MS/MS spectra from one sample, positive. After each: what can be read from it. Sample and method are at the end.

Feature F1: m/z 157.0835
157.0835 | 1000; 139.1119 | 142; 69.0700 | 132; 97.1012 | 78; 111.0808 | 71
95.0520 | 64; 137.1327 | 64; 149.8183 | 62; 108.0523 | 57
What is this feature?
Tentative composition C6H14NaO3+. The call may need more than this one scan. Elutes at 29.2 min.

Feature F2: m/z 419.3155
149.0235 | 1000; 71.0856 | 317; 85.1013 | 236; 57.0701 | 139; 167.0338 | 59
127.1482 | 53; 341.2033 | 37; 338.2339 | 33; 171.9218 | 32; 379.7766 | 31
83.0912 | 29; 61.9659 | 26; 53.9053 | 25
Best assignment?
Formula candidates: C26H43O4+ (score 0.89, explains 70%). If C26H43O4+: assigned ions: 167.0338 C8H7O4+, 149.0235 C8H5O3+, 127.1482 C9H19+, 85.1013 C6H13+, 71.0856 C5H11+, 57.0701 C4H9+. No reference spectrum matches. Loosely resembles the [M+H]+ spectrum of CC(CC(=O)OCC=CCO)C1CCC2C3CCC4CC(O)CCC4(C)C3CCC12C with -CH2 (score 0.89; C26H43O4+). Elutes at 29.0 min.

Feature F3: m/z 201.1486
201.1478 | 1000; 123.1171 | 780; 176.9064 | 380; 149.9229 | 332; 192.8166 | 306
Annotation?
Ion formula C11H21O3+; adduct and structure open. This scan alone may not settle the call. Elutes at 29.2 min.

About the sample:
Listed for the study as a whole: Synechococcus, environmental samples
Acquired on: Q Exactive HF
Preparation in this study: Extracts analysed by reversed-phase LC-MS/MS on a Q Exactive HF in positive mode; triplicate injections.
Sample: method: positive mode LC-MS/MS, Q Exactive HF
Study: DOM Interlab-LCMS 2021 - Lab24
Keywords: InterLab Study, DOM
MassIVE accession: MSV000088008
